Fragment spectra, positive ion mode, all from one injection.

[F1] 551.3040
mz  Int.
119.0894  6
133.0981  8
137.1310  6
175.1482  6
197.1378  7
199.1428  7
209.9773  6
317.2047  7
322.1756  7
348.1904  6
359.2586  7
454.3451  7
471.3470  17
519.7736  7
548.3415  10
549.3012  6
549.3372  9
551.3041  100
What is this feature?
Ion formula C30H47O7S+; adduct and structure open. This scan alone may not settle the call. It comes off at 291 s.

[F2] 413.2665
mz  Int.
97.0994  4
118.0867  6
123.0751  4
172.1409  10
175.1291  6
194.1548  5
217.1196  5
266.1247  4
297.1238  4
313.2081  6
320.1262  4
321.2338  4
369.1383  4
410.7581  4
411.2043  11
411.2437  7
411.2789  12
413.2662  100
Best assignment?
Tentative composition C24H38NaO4+. This scan alone may not settle the call. It comes off at 296 s.

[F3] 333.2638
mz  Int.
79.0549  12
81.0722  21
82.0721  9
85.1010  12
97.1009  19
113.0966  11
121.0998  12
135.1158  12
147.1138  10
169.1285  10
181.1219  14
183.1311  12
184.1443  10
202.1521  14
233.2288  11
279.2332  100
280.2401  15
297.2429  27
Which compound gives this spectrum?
Ion formula C18H37O5+; adduct and structure open. This scan alone may not settle the call. It comes off at 288 s.

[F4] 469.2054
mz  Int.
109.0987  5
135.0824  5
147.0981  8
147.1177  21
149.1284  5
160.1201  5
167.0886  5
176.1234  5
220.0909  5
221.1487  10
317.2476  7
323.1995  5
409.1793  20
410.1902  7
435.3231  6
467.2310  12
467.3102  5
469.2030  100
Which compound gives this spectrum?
Tentative composition C21H34NaO10+. This scan alone may not settle the call. It comes off at 293 s.

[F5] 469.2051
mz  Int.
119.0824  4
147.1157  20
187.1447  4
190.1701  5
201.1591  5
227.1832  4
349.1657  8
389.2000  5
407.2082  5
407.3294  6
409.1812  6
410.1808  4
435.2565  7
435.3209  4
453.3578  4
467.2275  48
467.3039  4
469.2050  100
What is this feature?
Tentative composition C21H34NaO10+. This scan alone may not settle the call. It comes off at 294 s.

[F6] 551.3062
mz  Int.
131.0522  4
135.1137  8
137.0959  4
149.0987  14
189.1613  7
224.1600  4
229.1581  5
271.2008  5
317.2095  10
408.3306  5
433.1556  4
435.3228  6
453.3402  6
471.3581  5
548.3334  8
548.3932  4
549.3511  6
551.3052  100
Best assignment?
Tentative composition C30H47O7S+. This scan alone may not settle the call. It comes off at 289 s.

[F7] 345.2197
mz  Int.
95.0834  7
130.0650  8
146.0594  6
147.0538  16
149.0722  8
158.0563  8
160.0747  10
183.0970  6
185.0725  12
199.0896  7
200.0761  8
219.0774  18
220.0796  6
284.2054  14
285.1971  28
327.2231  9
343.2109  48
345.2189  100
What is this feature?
Neutral losses: C2H4O2 to 285.1971. By mass alone: 130.0650 C9H8N+. Possible markers: 130.0650 (indole methylene). It comes off at 290 s.

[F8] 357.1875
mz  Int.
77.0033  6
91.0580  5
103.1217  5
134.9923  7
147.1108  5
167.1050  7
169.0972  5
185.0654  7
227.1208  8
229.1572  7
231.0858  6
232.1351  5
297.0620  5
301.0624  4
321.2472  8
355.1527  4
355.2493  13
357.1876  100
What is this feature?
Tentative composition C16H30NaO7+. May be an in-source fragment. It comes off at 294 s.

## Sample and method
Species: Homo sapiens
MS platform: maXis impact HD
Study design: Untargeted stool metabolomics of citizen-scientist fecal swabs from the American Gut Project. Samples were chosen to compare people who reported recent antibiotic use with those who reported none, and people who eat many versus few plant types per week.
Extract: 90% ethanol-water
Material: stool (fecal swab)
Method: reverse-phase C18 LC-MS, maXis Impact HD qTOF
Title: American Gut Phase 1 - Metabolomics
